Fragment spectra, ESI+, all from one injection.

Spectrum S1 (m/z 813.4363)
183.1496 20 C10H19N2O+
211.1439 30
217.1183 40
294.1817 19
312.1923 89
313.1955 15
318.1663 49
496.2762 17
498.2560 13
528.3033 100
529.3076 30
597.3244 52
598.3284 20
813.4333 29 C36H61N8O13+ precursor
What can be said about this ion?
Likely formula C36H60N8O13 ([M+H]+, ion C36H61N8O13+). Observed at 168 s.

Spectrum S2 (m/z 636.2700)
70.0670 13
167.0838 14
185.0934 13 C8H13N2O3+
196.0613 43 C9H10NO4+
213.0895 11 C9H13N2O4+
217.1327 100
218.1355 13
245.1287 62
259.0752 24
263.1398 13 C14H19N2O3+
277.0861 47
314.1726 83
315.1751 13
360.1926 34
Best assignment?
Likely formula C29H41N5O9S ([M+H]+, ion C29H42N5O9S+). Observed at 171 s.

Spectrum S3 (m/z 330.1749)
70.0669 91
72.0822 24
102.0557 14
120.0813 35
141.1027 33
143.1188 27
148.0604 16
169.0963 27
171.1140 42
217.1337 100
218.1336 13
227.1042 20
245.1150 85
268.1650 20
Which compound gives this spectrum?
Small ions: 120.0813 C8H10N+, 102.0557 C4H8NO2+, 72.0822 C4H10N+. Often a marker: 120.0813 (phenylalanine immonium); isomers are possible. Observed at 174 s.

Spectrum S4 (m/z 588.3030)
70.0669 25
166.0870 25 C9H12NO2+
169.1352 74 C9H17N2O+
181.0972 20
183.1481 27
197.1288 61
209.0932 24 C10H13N2O3+
211.1440 20 C9H17N5O+•
235.1574 19 C12H19N4O+
263.1441 100 C19H19O+
264.1462 22
326.1714 50 C15H24N3O5+
341.1534 14 C19H21N2O4+
588.3042 14 C29H42N5O8+ precursor
Best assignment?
[M+H]+ of C29H41N5O8; probably CC(C)C(NC(=O)C1CCCN1)C(=O)NC(CCC(=O)O)C(=O)N1CCCC1C(=O)NC(Cc1ccccc1)C(=O)O or a near isomer. Observed at 178 s.
Possible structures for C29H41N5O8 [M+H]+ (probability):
- CC(C)C(NC(=O)C1CCCN1)C(=O)NC(CCC(=O)O)C(=O)N1CCCC1C(=O)NC(Cc1ccccc1)C(=O)O (76%)
- not listed (24%)

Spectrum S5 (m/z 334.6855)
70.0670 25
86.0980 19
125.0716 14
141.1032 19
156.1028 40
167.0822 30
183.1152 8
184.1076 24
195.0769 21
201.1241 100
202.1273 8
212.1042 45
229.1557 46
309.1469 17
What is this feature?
Small ions: 86.0980 C5H12N+. Often a marker: 86.0980 (leucine or isoleucine immonium); isomers are possible. Observed at 179 s.

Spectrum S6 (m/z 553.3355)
70.0665 6 C4H8N+
86.0976 4 C5H12N+
126.0570 3
155.1200 4
183.1129 4
195.1148 4
200.1396 28
201.1414 3
228.1356 7 C10H18N3O3+
229.1555 77 C11H21N2O3+
230.1587 9
325.1850 3
326.2085 100 C16H28N3O4+
327.2110 19
Identity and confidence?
Tentatively CCC(C)C(NC(=O)C(N)CC(N)=O)C(=O)N1CCCC1C(=O)N1CCCC1C(=O)NC(CC(C)C)C(=O)O or a related isomer (C26H44N6O7, [M+H]+). Likely class: Polypeptides. Observed at 180 s.
Possible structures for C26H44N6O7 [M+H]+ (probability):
- CCC(C)C(NC(=O)C(N)CC(N)=O)C(=O)N1CCCC1C(=O)N1CCCC1C(=O)NC(CC(C)C)C(=O)O (30%)
- CCC(C)C(NC(=O)C1CCCN1C(=O)C1CCCN1C(=O)C(NC(=O)C(N)CC(N)=O)C(C)CC)C(=O)O (in silico) (10%)
- not listed (60%)

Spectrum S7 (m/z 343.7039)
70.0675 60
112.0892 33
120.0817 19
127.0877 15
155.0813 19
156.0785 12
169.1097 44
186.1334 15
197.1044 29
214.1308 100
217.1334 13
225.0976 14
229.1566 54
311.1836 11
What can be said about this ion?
Small ions: 127.0877 C6H11N2O+, 120.0817 C8H10N+. Often a marker: 120.0817 (phenylalanine immonium); isomers are possible. Observed at 181 s.

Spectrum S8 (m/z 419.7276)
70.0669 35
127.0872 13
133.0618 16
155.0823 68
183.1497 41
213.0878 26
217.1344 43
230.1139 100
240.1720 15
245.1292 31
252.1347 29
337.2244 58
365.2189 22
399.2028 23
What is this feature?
No annotation. Observed at 182 s.

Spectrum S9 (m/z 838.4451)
230.1138 31
245.1278 12 C10H13N8+
337.2242 49
338.2284 13
365.2200 66
366.2226 15
428.2168 8
440.2521 8
581.3412 11
594.3252 100
595.3268 38
609.3362 25
610.3403 8
838.4454 79 C41H60N9O10+ precursor
What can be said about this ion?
Tentatively CCC(C)C(NC(=O)C1CCCN1C(=O)CNC(=O)C1CCCN1C(=O)C(Cc1ccccc1)NC(=O)C1CCCN1)C(=O)N1CCCC1C(=O)NC(CC(N)=O)C(=O)O or a related isomer (C41H59N9O10, [M+H]+). Observed at 183 s.
Possible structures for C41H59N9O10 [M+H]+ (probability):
- CCC(C)C(NC(=O)C1CCCN1C(=O)CNC(=O)C1CCCN1C(=O)C(Cc1ccccc1)NC(=O)C1CCCN1)C(=O)N1CCCC1C(=O)NC(CC(N)=O)C(=O)O (52%)
- CC(C)CC(NC(=O)C1CCCN1C(=O)CNC(=O)C1CCCN1C(=O)C(Cc1ccccc1)NC(=O)C1CCCN1)C(=O)N1CCCC1C(=O)NC(CC(N)=O)C(=O)O (in silico) (5%)
- not listed (43%)

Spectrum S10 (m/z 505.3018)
70.0670 12
86.0981 7
136.0765 29 C8H10NO+
137.0806 3
183.1506 3
229.1551 100 C11H21N2O3+
230.1589 14
249.1616 15 C14H21N2O2+
Which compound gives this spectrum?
Tentatively CCC(C)C(NC(=O)C1CCCN1C(=O)C(NC(=O)C(N)Cc1ccc(O)cc1)C(C)CC)C(=O)O or a related isomer (C26H40N4O6, [M+H]+). Observed at 184 s.

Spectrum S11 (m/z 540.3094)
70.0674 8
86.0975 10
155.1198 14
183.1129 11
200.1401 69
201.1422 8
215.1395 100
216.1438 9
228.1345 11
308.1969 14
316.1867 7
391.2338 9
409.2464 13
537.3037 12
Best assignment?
Small ions: 155.1198 C8H15N2O+, 86.0975 C5H12N+. Observed at 184 s.

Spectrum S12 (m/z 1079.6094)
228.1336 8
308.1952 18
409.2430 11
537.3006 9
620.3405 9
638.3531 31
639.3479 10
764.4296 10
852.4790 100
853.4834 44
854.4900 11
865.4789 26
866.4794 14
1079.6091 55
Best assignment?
Tentatively CCC(C)C(NC(=O)C(N)CC(N)=O)C(=O)N1CCCC1C(=O)N1CCCC1C(=O)NC(CC(C)C)C(=O)NC(C(=O)NC(CCC(N)=O)C(=O)NC(C(=O)N1CCCC1C(=O)NC(C(=O)O)C(C)C)C(C)O)C(C)O or a related isomer (C49H82N12O15, [M+H]+). Observed at 185 s.
Possible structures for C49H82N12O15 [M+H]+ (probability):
- CCC(C)C(NC(=O)C(N)CC(N)=O)C(=O)N1CCCC1C(=O)N1CCCC1C(=O)NC(CC(C)C)C(=O)NC(C(=O)NC(CCC(N)=O)C(=O)NC(C(=O)N1CCCC1C(=O)NC(C(=O)O)C(C)C)C(C)O)C(C)O (23%)
- not listed (77%)

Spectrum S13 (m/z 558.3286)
70.0671 6
126.0558 5 C6H8NO2+
171.1492 8
195.1137 6 C10H15N2O2+
199.1431 5
263.1397 100 C14H19N2O3+
264.1434 17
360.1926 98 C19H26N3O4+
361.1954 22
362.2002 3
What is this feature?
[M+H]+ of C29H43N5O6; probably CC(C)C(N)C(=O)NC(C(=O)N1CCCC1C(=O)N1CCCC1C(=O)NC(Cc1ccccc1)C(=O)O)C(C)C or a near isomer. Likely class: Polypeptides. Observed at 186 s.
Possible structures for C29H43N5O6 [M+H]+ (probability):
- CC(C)C(N)C(=O)NC(C(=O)N1CCCC1C(=O)N1CCCC1C(=O)NC(Cc1ccccc1)C(=O)O)C(C)C (79%)
- not listed (21%)

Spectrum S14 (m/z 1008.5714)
226.1196 16 C10H16N3O3+
230.1145 12 C9H16N3O4+
339.2034 17
438.2712 14
468.2458 23
567.3141 38
568.3154 13
581.3281 21
680.3976 78
681.4019 33
779.4656 100
780.4700 48
781.4714 15
1008.5715 79 C46H78N11O14+ precursor
Which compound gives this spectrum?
Tentatively CCC(C)C(NC(=O)C(CCC(=O)O)NC(=O)C(CC(C)C)NC(=O)C(CCC(N)=O)NC(=O)C1CCCN1C(=O)C(N)C(C)C)C(=O)NC(C(=O)N1CCCC1C(=O)NC(CC(N)=O)C(=O)O)C(C)C or a related isomer (C46H77N11O14, [M+H]+). Observed at 187 s.
Possible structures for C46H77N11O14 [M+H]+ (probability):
- CCC(C)C(NC(=O)C(CCC(=O)O)NC(=O)C(CC(C)C)NC(=O)C(CCC(N)=O)NC(=O)C1CCCN1C(=O)C(N)C(C)C)C(=O)NC(C(=O)N1CCCC1C(=O)NC(CC(N)=O)C(=O)O)C(C)C (64%)
- not listed (36%)

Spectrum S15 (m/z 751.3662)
136.0767 15 C8H10NO+
166.0869 22 C9H12NO2+
169.1348 24 C9H17N2O+
197.1293 24 C10H17N2O2+
209.0925 16 C10H13N2O3+
233.1291 31 C13H17N2O2+
261.1236 51
263.1394 75
326.1717 52
360.1916 30
461.2382 19
489.2341 100 C19H33N6O9+
490.2378 26
751.3671 75 C38H51N6O10+ precursor
What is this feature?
[M+H]+ of C38H50N6O10; probably CC(C)C(NC(=O)C1CCCN1C(=O)C(N)Cc1ccc(O)cc1)C(=O)NC(CCC(=O)O)C(=O)N1CCCC1C(=O)NC(Cc1ccccc1)C(=O)O or a near isomer. Observed at 187 s.
Possible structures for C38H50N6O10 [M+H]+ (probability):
- CC(C)C(NC(=O)C1CCCN1C(=O)C(N)Cc1ccc(O)cc1)C(=O)NC(CCC(=O)O)C(=O)N1CCCC1C(=O)NC(Cc1ccccc1)C(=O)O (78%)
- not listed (22%)

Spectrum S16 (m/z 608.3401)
70.0665 36 C4H8N+
116.0713 25 C5H10NO2+
183.1499 97 C10H19N2O+
195.1133 24 C10H15N2O2+
211.1442 83
229.1565 17 C11H21N2O3+
237.1322 23 C6H17N6O4+
255.1460 17
283.1403 26
320.1609 100
321.1656 24
326.2086 65 C16H28N3O4+
380.1944 23 C17H26N5O5+
433.2436 24 C17H33N6O7+
What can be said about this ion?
Likely formula C28H45N7O8 ([M+H]+, ion C28H46N7O8+). Observed at 187 s.

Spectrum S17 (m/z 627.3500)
127.0872 6 C6H11N2O+
155.0826 29 C7H11N2O2+
217.1343 21 C13H17N2O+
229.1554 90 C11H21N2O3+
230.1589 12
245.1291 17 C14H17N2O2+
286.1771 42 C13H24N3O4+
287.1789 7
337.2236 6
383.2292 100
384.2321 22
530.2993 9 C27H40N5O6+
624.0355 9
627.3519 18 C32H47N6O7+ precursor
Identity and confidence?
[M+H]+ of C32H46N6O7; probably Isoleucine, L-prolyl-phenylalanyl-prolylglycyl-prolyl-, CCC(C)C(NC(=O)C1CCCN1C(=O)CNC(=O)C1CCCN1C(=O)C(Cc1ccccc1)NC(=O)C1CCCN1)C(=O)O or a near isomer. Likely class: Polypeptides. Observed at 188 s.
Possible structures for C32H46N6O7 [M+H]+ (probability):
- Isoleucine, L-prolyl-phenylalanyl-prolylglycyl-prolyl-, CCC(C)C(NC(=O)C1CCCN1C(=O)CNC(=O)C1CCCN1C(=O)C(Cc1ccccc1)NC(=O)C1CCCN1)C(=O)O (71%)
- CC(C)CC(NC(=O)C1CCCN1C(=O)CNC(=O)C1CCCN1C(=O)C(Cc1ccccc1)NC(=O)C1CCCN1)C(=O)O (in silico) (3%)
- not listed (26%)

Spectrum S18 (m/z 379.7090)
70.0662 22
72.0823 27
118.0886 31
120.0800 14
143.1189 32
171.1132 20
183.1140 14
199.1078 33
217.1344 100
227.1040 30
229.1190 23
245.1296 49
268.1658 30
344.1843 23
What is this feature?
Small ions: 70.0662 C4H8N+. Often a marker: 70.0662 (proline immonium); isomers are possible. Observed at 191 s.

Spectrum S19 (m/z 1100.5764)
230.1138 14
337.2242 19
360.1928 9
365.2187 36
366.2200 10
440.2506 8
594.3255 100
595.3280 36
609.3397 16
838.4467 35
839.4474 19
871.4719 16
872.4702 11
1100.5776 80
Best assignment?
Composition C55H78N11O13+; not identified further. Observed at 197 s.

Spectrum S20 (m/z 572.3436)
70.0668 26
120.0805 24 C8H10N+
169.1354 42 C9H17N2O+
195.1127 9
197.1278 31 C8H15N5O+•
211.1461 9 C11H19N2O2+
217.1333 33
245.1304 30 C14H17N2O2+
279.1721 19 C15H23N2O3+
342.1855 14
376.2237 54
473.2779 100 C25H37N4O5+
474.2811 39
572.3395 10
Best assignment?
Tentatively CC(C)CC(NC(=O)C(Cc1ccccc1)NC(=O)C1CCCN1C(=O)C1CCCN1C(=O)C(N)C(C)C)C(=O)O or a related isomer (C30H45N5O6, [M+H]+). Likely class: Polypeptides. Observed at 200 s.
Possible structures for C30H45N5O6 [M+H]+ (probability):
- CC(C)CC(NC(=O)C(Cc1ccccc1)NC(=O)C1CCCN1C(=O)C1CCCN1C(=O)C(N)C(C)C)C(=O)O (59%)
- not listed (41%)

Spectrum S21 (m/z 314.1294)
70.0673 4
149.0617 5
155.0730 3
167.0263 3
169.0765 4
181.0778 18 C12H9N2+
182.0846 100 C12H10N2+•
183.0914 12
270.1003 5
312.1137 5
314.1298 23 C20H16N3O+ precursor
What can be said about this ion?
Tentatively 3-(9H-pyrido[3,4-b]indol-1-ylmethyl)-1,3-dihydroindol-2-one, O=C1Nc2ccccc2C1Cc1nccc2c1[nH]c1ccccc12 (C20H15N3O, [M+H]+). Observed at 200 s.
Possible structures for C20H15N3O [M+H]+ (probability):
- 3-(9H-pyrido[3,4-b]indol-1-ylmethyl)-1,3-dihydroindol-2-one, O=C1Nc2ccccc2C1Cc1nccc2c1[nH]c1ccccc12 (65%)
- not listed (35%)

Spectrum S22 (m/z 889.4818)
155.0820 4
217.1336 9
229.1549 25
245.1280 10 C10H13N8+
263.1384 8
286.1754 9 C8H24N5O6+
360.1910 9
383.2294 100
384.2318 19
399.2009 6
530.2979 5
627.3515 35
628.3535 14
889.4820 22 C46H65N8O10+ precursor
Best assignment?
Tentatively CCC(C)C(NC(=O)C1CCCN1C(=O)CNC(=O)C1CCCN1C(=O)C(Cc1ccccc1)NC(=O)C1CCCN1C(=O)C(Cc1ccc(O)cc1)NC(=O)C(N)C(C)C)C(=O)O or a related isomer (C46H64N8O10, [M+H]+). Observed at 203 s.
Possible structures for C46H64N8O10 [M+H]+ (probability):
- CCC(C)C(NC(=O)C1CCCN1C(=O)CNC(=O)C1CCCN1C(=O)C(Cc1ccccc1)NC(=O)C1CCCN1C(=O)C(Cc1ccc(O)cc1)NC(=O)C(N)C(C)C)C(=O)O (38%)
- not listed (62%)

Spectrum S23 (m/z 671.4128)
120.0818 6 C8H10N+
126.0553 4
171.1499 4 C9H19N2O+
199.1458 4 C10H19N2O2+
217.1342 8 C13H17N2O+
245.1294 11 C14H17N2O2+
279.1707 8
342.1815 4
360.1935 7 C19H26N3O4+
376.2230 21
377.2291 5
473.2761 100
474.2798 29
475.2828 6
What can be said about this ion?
Tentatively CC(C)CC(NC(=O)C(Cc1ccccc1)NC(=O)C1CCCN1C(=O)C1CCCN1C(=O)C(NC(=O)C(N)C(C)C)C(C)C)C(=O)O or a related isomer (C35H54N6O7, [M+H]+). Observed at 205 s.
Possible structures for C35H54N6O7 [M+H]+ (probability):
- CC(C)CC(NC(=O)C(Cc1ccccc1)NC(=O)C1CCCN1C(=O)C1CCCN1C(=O)C(NC(=O)C(N)C(C)C)C(C)C)C(=O)O (58%)
- CCC(C)C(NC(=O)C(Cc1ccccc1)NC(=O)C1CCCN1C(=O)C1CCCN1C(=O)C(NC(=O)C(N)C(C)C)C(C)C)C(=O)O (in silico) (5%)
- not listed (37%)

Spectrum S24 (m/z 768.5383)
376.2604 100
377.2634 24
378.2657 3
393.2870 4
394.2715 9
398.2422 17 C18H32N5O5+
What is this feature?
Tentatively CC(C)(C)C(=O)Nc1cc(NC(=O)C(C)(C)C)cc(NC(=O)C(C)(C)C)c1 (C21H33N3O3, [2M+NH4]+). This ion alone may not settle the call. Observed at 270 s.

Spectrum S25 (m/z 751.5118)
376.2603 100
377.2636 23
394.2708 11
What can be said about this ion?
Tentatively CC(C)(C)C(=O)Nc1cc(NC(=O)C(C)(C)C)cc(NC(=O)C(C)(C)C)c1 (C21H33N3O3, [2M+H]+). This ion alone may not settle the call. Observed at 272 s.

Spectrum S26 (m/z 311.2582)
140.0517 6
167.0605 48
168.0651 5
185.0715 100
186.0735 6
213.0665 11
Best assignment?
Composition C19H35O3+; not identified further. May be an in-source fragment. Some main peaks are unassigned, so the spectrum may be mixed. Observed at 283 s.

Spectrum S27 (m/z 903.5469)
216.0640 5 C5H15NO6P+
237.2232 3
280.2633 7
311.2590 100 C19H35O3+
312.2623 23
391.2245 9
434.2674 28 C21H41NO6P+
435.2718 7
452.2777 94
453.2812 24
454.2826 3
What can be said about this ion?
Tentative composition C42H85N2O14P2+. Observed at 286 s.

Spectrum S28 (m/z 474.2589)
120.9683 7
195.0033 11 C3H9NaO6P+
311.2585 39
312.2642 7
351.2502 7
413.2050 12
414.2170 4
431.2177 100 C19H37NaO7P+
432.2224 19
433.2264 3
447.1844 11
448.1882 5
474.2608 8 C21H42NNaO7P+ precursor
Identity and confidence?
Tentatively the lipid LPE 16:1 (C21H42NO7P, [M+Na]+). Observed at 286 s.

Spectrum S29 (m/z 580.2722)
74.0078 20
111.1177 12 C8H15+
120.9782 16
130.0508 32 C5H8NO3+
162.0062 19 C5H8NOS2+
177.0340 100
189.9996 29
231.0435 23 C8H11N2O4S+
248.0047 13 C8H10NO4S2+
348.2038 47
349.2051 14
451.2294 70 C23H35N2O5S+
452.2309 13
505.2403 46 C23H41N2O6S2+
Annotation?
Likely formula C25H45N3O8S2 ([M+H]+, ion C25H46N3O8S2+). Observed at 289 s.

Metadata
Organism: Escherichia coli
Instrument: impact HD
Study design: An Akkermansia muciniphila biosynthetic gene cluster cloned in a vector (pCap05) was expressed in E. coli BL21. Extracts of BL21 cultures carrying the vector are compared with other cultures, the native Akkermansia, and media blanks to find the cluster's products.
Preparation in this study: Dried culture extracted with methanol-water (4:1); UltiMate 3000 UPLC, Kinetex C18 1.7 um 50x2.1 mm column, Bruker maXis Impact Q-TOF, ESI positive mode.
Strain: BL21
Extract: methanol-water (4:1)
Genotype: carries pCap05 vector with Akkermansia BGC
Study: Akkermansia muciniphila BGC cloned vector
